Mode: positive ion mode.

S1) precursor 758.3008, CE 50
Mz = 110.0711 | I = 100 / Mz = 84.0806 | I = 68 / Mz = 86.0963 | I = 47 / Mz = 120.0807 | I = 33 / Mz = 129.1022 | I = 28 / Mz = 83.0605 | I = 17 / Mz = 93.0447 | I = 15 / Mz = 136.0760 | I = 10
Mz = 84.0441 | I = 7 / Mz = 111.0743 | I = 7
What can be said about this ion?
By mass alone: 136.0760 C8H10NO+, 129.1022 C6H13N2O+, 120.0807 C8H10N+, 110.0711 C5H8N3+, 93.0447 C5H5N2+, 86.0963 C5H12N+, 84.0806 C5H10N+, 84.0441 C4H6NO+, 83.0605 C4H7N2+. Commonly read as 120.0807 (phenylalanine immonium), 110.0711 (histidine immonium), 86.0963 (leucine or isoleucine immonium), though other structures fit. The spectrum may be mixed. It comes off at 16.6 min.

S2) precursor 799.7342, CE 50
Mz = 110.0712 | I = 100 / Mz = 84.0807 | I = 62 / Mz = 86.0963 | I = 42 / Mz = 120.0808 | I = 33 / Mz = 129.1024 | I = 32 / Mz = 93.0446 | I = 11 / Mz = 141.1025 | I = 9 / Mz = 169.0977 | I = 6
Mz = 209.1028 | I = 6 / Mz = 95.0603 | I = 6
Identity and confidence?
By mass alone: 141.1025 C7H13N2O+, 129.1024 C6H13N2O+, 120.0808 C8H10N+, 110.0712 C5H8N3+, 95.0603 C5H7N2+, 93.0446 C5H5N2+, 86.0963 C5H12N+, 84.0807 C5H10N+. Commonly read as 120.0808 (phenylalanine immonium), 110.0712 (histidine immonium), 86.0963 (leucine or isoleucine immonium), though other structures fit. The spectrum may be mixed. It comes off at 16.6 min.

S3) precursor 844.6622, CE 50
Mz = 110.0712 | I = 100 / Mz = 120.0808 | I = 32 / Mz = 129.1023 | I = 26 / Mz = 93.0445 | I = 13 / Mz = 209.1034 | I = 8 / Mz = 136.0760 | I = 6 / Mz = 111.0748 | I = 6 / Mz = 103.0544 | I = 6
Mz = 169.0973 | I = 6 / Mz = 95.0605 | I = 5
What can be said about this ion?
By mass alone: 169.0973 C8H13N2O2+, 136.0760 C8H10NO+, 129.1023 C6H13N2O+, 120.0808 C8H10N+, 110.0712 C5H8N3+, 103.0544 C8H7+, 93.0445 C5H5N2+. Commonly read as 120.0808 (phenylalanine immonium), 110.0712 (histidine immonium), though other structures fit. The spectrum may be mixed. It comes off at 16.6 min.

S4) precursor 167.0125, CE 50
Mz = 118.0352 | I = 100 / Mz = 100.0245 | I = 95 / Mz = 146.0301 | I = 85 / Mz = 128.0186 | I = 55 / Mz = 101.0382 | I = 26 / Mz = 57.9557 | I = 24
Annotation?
Probably not a sample metabolite as such: calcium adduct ion, CaC5H7N2O2+. A better scan would help confirm this. It comes off at 16.6 min.

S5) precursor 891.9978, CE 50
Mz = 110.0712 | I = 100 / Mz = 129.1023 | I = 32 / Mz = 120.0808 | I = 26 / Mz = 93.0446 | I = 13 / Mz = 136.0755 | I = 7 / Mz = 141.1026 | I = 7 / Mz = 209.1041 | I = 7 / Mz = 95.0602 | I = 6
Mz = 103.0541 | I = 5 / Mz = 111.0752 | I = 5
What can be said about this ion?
By mass alone: 141.1026 C7H13N2O+, 136.0755 C8H10NO+, 129.1023 C6H13N2O+, 120.0808 C8H10N+, 110.0712 C5H8N3+, 95.0602 C5H7N2+, 93.0446 C5H5N2+. Commonly read as 120.0808 (phenylalanine immonium), 110.0712 (histidine immonium), though other structures fit. The spectrum may be mixed. It comes off at 16.6 min.

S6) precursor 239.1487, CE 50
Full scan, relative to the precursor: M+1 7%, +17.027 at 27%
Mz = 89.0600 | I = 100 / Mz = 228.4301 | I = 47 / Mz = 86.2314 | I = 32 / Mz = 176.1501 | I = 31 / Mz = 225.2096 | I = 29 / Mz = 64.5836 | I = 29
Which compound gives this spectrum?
Ion formula C10H23O6+; adduct and structure open. Much of the strong signal is not assigned to this ion. It comes off at 16.6 min.

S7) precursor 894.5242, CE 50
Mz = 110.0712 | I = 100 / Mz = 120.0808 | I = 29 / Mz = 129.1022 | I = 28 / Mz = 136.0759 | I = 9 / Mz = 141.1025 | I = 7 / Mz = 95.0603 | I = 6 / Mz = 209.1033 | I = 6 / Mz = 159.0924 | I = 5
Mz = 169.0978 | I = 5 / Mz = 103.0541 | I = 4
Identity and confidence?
By mass alone: 141.1025 C7H13N2O+, 136.0759 C8H10NO+, 129.1022 C6H13N2O+, 120.0808 C8H10N+, 110.0712 C5H8N3+, 95.0603 C5H7N2+. Commonly read as 120.0808 (phenylalanine immonium), 110.0712 (histidine immonium), though other structures fit. The spectrum may be mixed. It comes off at 16.6 min.

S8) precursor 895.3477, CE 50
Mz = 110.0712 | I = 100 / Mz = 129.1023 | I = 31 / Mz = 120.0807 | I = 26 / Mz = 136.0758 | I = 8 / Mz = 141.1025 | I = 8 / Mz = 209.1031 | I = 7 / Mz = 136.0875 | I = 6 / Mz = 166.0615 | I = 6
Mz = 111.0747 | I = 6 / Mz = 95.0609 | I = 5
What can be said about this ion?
By mass alone: 141.1025 C7H13N2O+, 136.0758 C8H10NO+, 129.1023 C6H13N2O+, 120.0807 C8H10N+, 110.0712 C5H8N3+. Commonly read as 120.0807 (phenylalanine immonium), 110.0712 (histidine immonium), though other structures fit. The spectrum may be mixed. It comes off at 16.6 min.

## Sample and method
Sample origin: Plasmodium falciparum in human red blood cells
Mass spectrometer: Thermo Orbitrap Exploris 240
Sample: time: 8 h; health: infected; strain: PfD7-GFP; treatment: vehicle (DMSO); material: red blood cells; chromatography: HILIC; Atlantis Premier BEH Z-HILIC (100 x 2.1mm, 1.7um)
Data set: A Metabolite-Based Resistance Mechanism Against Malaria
